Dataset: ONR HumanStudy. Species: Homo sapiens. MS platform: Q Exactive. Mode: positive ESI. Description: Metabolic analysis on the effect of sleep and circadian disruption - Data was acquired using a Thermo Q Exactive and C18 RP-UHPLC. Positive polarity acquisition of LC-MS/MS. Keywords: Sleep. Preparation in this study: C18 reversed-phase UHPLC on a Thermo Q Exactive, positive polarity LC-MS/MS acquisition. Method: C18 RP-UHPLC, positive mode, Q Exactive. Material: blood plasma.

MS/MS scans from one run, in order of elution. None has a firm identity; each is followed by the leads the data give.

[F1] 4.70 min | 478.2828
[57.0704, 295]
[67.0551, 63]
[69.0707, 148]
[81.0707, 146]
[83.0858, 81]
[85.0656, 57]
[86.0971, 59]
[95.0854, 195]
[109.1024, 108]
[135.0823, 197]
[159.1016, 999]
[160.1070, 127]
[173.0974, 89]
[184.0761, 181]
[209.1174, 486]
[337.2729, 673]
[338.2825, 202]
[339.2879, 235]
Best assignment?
Best ion formula, uncertain: C26H40NO7+. Confidence 0.59.
Assigned peaks: 57.0704 C4H9+ | 67.0551 C5H7+ | 69.0707 C5H9+ | 81.0707 C6H9+ | 83.0858 C6H11+ | 85.0656 C5H9O+ | 95.0854 C7H11+ | 159.1016 C8H15O3+ | 184.0761 C12H10NO+ | 209.1174 C12H17O3+ | 337.2729 C21H37O3+ loss of C5H3NO4 | 338.2825 C24H36N+ loss of C2H4O7

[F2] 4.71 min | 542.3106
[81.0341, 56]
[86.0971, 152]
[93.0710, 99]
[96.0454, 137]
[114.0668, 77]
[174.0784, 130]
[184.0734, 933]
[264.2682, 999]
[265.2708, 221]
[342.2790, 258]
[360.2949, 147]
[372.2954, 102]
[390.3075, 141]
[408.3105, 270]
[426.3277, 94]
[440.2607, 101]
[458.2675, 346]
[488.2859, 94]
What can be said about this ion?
Best ion formula, uncertain: C24H49NO10P+. This scan alone may not settle the call. Confidence 0.71.
Assigned peaks: 81.0341 C5H5O+ | 86.0971 C5H12N+ | 96.0454 C5H6NO+ | 184.0734 C5H15NO4P+ | 264.2682 C18H34N+ | 342.2790 C23H36NO+ | 458.2675 C23H41NO6P+ loss of CH8O4

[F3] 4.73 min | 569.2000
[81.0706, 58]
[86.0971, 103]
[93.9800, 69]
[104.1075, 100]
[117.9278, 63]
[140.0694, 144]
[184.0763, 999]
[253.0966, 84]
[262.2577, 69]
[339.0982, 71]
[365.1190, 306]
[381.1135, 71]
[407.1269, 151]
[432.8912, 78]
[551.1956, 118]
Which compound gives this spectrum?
By mass alone: 104.1075 C5H14NO+, 86.0971 C5H12N+, 81.0706 C6H9+.

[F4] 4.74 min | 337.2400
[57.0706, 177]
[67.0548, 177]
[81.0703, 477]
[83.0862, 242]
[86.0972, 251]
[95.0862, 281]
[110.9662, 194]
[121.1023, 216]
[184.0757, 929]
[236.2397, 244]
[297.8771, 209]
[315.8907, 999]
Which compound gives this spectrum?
By mass alone: 95.0862 C7H11+, 86.0972 C5H12N+, 83.0862 C6H11+, 81.0703 C6H9+, 67.0548 C5H7+, 57.0706 C4H9+.

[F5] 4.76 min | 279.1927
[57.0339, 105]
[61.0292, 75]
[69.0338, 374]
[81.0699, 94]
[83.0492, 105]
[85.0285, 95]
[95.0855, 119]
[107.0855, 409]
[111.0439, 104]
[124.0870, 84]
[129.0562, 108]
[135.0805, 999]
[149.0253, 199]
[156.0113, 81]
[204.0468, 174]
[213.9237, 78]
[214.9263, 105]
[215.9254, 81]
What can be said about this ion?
By mass alone: 95.0855 C7H11+, 85.0285 C4H5O2+, 81.0699 C6H9+, 69.0338 C4H5O+, 61.0292 C2H5O2+, 57.0339 C3H5O+.

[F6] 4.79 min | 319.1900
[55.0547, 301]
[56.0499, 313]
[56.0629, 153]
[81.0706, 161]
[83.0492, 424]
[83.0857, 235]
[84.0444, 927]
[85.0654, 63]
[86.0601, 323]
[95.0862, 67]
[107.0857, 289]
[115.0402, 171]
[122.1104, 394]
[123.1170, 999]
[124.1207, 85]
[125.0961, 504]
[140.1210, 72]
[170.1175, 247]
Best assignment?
By mass alone: 123.1170 C9H15+, 107.0857 C8H11+, 95.0862 C7H11+, 86.0601 C4H8NO+, 85.0654 C5H9O+, 84.0444 C4H6NO+, 83.0857 C6H11+, 81.0706 C6H9+, 56.0499 C3H6N+, 55.0547 C4H7+. Commonly read as 84.0444 (glutamate or glutamine fragment), though other structures fit.

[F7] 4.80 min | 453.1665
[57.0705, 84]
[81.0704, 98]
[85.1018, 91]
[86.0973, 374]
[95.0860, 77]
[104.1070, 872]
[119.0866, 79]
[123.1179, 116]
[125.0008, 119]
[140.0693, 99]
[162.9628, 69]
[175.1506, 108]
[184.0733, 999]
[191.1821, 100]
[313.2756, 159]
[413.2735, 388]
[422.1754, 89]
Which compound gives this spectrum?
By mass alone: 104.1070 C5H14NO+, 95.0860 C7H11+, 86.0973 C5H12N+, 85.1018 C6H13+, 81.0704 C6H9+, 57.0705 C4H9+. Commonly read as 104.1070 (choline), though other structures fit.

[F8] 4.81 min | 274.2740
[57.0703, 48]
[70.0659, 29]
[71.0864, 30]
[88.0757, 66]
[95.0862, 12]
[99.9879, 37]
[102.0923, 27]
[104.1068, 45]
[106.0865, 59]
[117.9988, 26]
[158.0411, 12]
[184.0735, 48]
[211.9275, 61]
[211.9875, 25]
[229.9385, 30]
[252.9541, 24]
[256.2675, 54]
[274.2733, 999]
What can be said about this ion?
By mass alone: 106.0865 C4H12NO2+, 104.1068 C5H14NO+, 102.0923 C5H12NO+, 88.0757 C4H10NO+, 71.0864 C5H11+, 70.0659 C4H8N+, 57.0703 C4H9+. Commonly read as 104.1068 (choline), 70.0659 (proline immonium), though other structures fit.

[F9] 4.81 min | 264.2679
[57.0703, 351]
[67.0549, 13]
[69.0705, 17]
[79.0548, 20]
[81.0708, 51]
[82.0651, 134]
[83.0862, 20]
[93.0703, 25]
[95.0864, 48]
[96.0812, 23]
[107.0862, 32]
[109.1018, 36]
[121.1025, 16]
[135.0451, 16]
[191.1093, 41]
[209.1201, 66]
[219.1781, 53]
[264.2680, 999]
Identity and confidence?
The ion is C18H34N+. This scan alone may not settle the call. Confidence 0.92.
Assigned peaks: 57.0703 C4H9+ | 69.0705 C5H9+ loss of C13H25N | 79.0548 C6H7+ loss of C12H27N | 81.0708 C6H9+ loss of C12H25N | 82.0651 C5H8N+ loss of C13H26 | 83.0862 C6H11+ loss of C12H23N | 93.0703 C7H9+ loss of C11H25N | 95.0864 C7H11+ loss of C11H23N | 96.0812 C6H10N+ loss of C12H24 | 107.0862 C8H11+ loss of C10H23N | 109.1018 C8H13+ loss of C10H21N | 264.2680 C18H34N+ precursor

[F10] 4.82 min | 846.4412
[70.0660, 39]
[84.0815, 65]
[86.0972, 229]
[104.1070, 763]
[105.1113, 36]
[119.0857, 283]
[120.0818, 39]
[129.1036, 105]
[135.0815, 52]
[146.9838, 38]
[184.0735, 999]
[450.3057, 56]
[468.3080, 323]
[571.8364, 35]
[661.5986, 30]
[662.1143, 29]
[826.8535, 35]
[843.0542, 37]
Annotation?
By mass alone: 119.0857 C9H11+, 104.1070 C5H14NO+, 86.0972 C5H12N+, 84.0815 C5H10N+. Commonly read as 104.1070 (choline), though other structures fit.

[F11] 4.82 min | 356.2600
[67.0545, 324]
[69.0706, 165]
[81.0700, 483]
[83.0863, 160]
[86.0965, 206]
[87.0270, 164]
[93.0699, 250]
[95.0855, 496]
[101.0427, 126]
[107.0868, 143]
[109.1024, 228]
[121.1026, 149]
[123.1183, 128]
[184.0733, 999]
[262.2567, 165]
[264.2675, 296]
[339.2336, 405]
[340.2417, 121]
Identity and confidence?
Mass differences fit NH3 to 339.2336. By mass alone: 95.0855 C7H11+, 93.0699 C7H9+, 86.0965 C5H12N+, 83.0863 C6H11+, 81.0700 C6H9+, 69.0706 C5H9+, 67.0545 C5H7+.

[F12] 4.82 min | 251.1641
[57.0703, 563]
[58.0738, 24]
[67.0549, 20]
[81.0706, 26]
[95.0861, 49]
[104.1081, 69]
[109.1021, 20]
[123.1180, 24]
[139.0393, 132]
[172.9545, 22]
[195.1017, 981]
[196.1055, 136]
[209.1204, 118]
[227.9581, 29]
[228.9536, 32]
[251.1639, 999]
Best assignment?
Tentatively 3,5-Di-Tert-Butyl-4-Hydroxybenzoic Acid, CC(C)(C)c1cc(C(=O)O)cc(C(C)(C)C)c1O (C15H22O3, [M+H]+). Likely class: Benzene and substituted derivatives. Confidence 0.69.
Chance of each structure for C15H22O3 [M+H]+: 3,5-Di-Tert-Butyl-4-Hydroxybenzoic Acid, CC(C)(C)c1cc(C(=O)O)cc(C(C)(C)C)c1O: 0.69 | none of these: 0.31
Assigned peaks: 57.0703 C4H9+ loss of C11H14O3 | 95.0861 C7H11+ loss of C8H12O3 | 139.0393 C7H7O3+ loss of C8H16 | 195.1017 C11H15O3+ loss of C4H8 | 251.1639 C15H23O3+ precursor

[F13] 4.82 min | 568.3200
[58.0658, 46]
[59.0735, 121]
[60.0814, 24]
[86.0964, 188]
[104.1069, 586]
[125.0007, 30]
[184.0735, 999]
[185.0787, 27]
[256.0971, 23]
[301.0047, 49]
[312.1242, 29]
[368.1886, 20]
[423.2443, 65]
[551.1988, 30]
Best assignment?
Tentatively the lipid PC 18:1;O2 (C26H50NO10P, [M+H]+). Confidence 0.66.
Assigned peaks: 58.0658 C3H8N+ | 86.0964 C5H12N+ | 104.1069 C5H14NO+ | 184.0735 C5H15NO4P+

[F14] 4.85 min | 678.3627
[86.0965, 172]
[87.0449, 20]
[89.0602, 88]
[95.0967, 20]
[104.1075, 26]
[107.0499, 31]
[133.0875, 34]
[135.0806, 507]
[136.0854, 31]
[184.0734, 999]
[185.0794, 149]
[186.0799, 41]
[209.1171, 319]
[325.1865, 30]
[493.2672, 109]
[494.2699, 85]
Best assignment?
By mass alone: 89.0602 C4H9O2+, 86.0965 C5H12N+.

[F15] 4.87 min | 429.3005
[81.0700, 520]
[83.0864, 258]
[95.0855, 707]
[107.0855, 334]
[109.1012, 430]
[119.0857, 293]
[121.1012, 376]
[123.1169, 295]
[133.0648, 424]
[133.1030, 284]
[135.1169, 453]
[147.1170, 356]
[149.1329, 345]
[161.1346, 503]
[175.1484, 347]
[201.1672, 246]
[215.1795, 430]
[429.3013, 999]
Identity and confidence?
By mass alone: 149.1329 C11H17+, 147.1170 C11H15+, 135.1169 C10H15+, 123.1169 C9H15+, 121.1012 C9H13+, 119.0857 C9H11+, 109.1012 C8H13+, 107.0855 C8H11+, 95.0855 C7H11+, 83.0864 C6H11+, 81.0700 C6H9+.

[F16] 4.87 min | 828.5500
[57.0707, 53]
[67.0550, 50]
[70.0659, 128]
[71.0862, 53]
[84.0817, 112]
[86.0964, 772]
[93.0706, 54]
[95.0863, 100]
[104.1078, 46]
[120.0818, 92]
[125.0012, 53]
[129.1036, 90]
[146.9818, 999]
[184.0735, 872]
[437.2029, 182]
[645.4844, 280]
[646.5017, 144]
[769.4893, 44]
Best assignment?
Probably PC 38:6, C46H80NO8P, as [M+Na]+. Confidence 0.85.
Assigned peaks: 57.0707 C4H9+ | 67.0550 C5H7+ | 70.0659 C4H8N+ | 71.0862 C5H11+ | 84.0817 C5H10N+ | 86.0964 C5H12N+ | 93.0706 C7H9+ | 95.0863 C7H11+ | 104.1078 C5H14NO+ | 120.0818 C8H10N+ | 146.9818 C2H5NaO4P+

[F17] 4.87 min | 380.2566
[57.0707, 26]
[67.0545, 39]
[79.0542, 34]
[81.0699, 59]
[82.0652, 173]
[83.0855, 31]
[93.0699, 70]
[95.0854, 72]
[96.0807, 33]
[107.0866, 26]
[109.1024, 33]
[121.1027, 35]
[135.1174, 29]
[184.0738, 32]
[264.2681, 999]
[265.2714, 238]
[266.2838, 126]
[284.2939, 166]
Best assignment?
Probably SPBP 18:1;O2, C18H38NO5P, as [M+H]+.

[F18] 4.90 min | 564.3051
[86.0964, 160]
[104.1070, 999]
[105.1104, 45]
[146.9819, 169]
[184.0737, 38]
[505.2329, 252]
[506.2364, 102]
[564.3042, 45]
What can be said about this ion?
Tentatively the lipid LPC 20:5 (C28H48NO7P, [M+Na]+). Confidence 0.50.
Assigned peaks: 86.0964 C5H12N+ | 104.1070 C5H14NO+ | 146.9819 C2H5NaO4P+ | 505.2329 C25H39NaO7P+ loss of C3H9N | 564.3042 C28H48NNaO7P+ precursor

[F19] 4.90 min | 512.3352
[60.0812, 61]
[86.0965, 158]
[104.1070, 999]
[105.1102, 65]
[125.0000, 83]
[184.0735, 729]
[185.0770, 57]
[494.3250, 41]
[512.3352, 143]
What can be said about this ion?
Tentatively the lipid LPC 16:0;O (C24H50NO8P, [M+H]+). Confidence 0.99.
Assigned peaks: 60.0812 C3H10N+ | 86.0965 C5H12N+ | 104.1070 C5H14NO+ | 125.0000 C2H6O4P+ | 184.0735 C5H15NO4P+ | 494.3250 C24H49NO7P+ loss of H2O | 512.3352 C24H51NO8P+ precursor

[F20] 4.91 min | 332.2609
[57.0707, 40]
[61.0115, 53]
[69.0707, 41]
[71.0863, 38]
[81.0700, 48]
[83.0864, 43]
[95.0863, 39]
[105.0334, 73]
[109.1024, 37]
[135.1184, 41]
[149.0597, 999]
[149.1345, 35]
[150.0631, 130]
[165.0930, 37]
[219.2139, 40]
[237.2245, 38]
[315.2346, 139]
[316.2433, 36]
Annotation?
Mass differences fit NH3 to 315.2346. Tentative formulas, best first: C18H38NO2S+ (score 0.12, explains 67%).

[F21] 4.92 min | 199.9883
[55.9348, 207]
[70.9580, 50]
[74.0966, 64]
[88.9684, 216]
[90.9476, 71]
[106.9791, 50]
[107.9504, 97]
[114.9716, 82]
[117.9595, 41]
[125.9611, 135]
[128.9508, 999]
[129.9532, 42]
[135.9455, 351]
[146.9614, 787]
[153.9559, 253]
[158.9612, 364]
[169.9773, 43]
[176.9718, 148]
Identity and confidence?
Reads as inorganic or metal-containing ion. Confidence 0.80.

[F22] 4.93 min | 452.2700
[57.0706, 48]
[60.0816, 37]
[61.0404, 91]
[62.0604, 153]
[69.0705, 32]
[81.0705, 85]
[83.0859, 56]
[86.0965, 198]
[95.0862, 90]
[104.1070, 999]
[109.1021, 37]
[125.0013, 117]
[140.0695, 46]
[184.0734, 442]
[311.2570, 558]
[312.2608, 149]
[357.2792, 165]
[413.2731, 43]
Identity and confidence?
By mass alone: 104.1070 C5H14NO+, 95.0862 C7H11+, 86.0965 C5H12N+, 83.0859 C6H11+, 81.0705 C6H9+, 62.0604 C2H8NO+. Commonly read as 104.1070 (choline), though other structures fit.

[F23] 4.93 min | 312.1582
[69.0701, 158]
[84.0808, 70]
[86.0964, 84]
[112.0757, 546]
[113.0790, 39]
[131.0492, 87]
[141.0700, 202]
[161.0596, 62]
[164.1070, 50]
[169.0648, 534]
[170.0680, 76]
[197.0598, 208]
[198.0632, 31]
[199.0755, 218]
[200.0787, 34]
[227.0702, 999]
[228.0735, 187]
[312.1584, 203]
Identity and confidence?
Likely Piperettine, O=C(C=CC=CC=Cc1ccc2c(c1)OCO2)N1CCCCC1 (C19H21NO3, [M+H]+). Confidence 0.72.
Chance of each structure for C19H21NO3 [M+H]+: Piperettine, O=C(C=CC=CC=Cc1ccc2c(c1)OCO2)N1CCCCC1: 0.72 | none of these: 0.28
Assigned peaks: 69.0701 C5H9+ | 84.0808 C5H10N+ tetrahydropyridinium (piperidine type) | 86.0964 C5H12N+ (piece *N1CCCCC1) | 112.0757 C6H10NO+ (piece *C(=O)N1CCCCC1) | 131.0492 C9H7O+ loss of C10H15NO2 | 141.0700 C11H9+ loss of C8H13NO3 | 161.0596 C10H9O2+ loss of C9H13NO | 164.1070 C10H14NO+ (piece *C=CC=CC(=O)N1CCCCC1) | 169.0648 C12H9O+ loss of C7H13NO2 | 197.0598 C13H9O2+ loss of C6H13NO | 199.0755 C13H11O2+ (piece *C=CC=CC=Cc1ccc2c(c1)OCO2) | 227.0702 C14H11O3+ (piece *C(=O)C=CC=CC=Cc1ccc2c(c1)OCO2) | 312.1584 C19H22NO3+ precursor

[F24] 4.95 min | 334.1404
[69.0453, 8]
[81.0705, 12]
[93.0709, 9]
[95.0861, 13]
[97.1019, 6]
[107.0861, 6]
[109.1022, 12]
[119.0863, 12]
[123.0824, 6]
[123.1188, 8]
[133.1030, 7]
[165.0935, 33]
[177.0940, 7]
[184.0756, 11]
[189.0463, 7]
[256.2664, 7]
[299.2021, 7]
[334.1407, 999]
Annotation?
By mass alone: 119.0863 C9H11+, 109.1022 C8H13+, 107.0861 C8H11+, 97.1019 C7H13+, 95.0861 C7H11+, 81.0705 C6H9+, 69.0453 C3H5N2+.

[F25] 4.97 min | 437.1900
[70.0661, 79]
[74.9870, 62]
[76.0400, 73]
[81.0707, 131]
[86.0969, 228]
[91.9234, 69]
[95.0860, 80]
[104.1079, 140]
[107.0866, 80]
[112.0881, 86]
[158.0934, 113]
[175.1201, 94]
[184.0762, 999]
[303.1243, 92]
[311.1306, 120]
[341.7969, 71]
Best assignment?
By mass alone: 104.1079 C5H14NO+, 95.0860 C7H11+, 86.0969 C5H12N+, 81.0707 C6H9+, 76.0400 C2H6NO2+, 70.0661 C4H8N+.
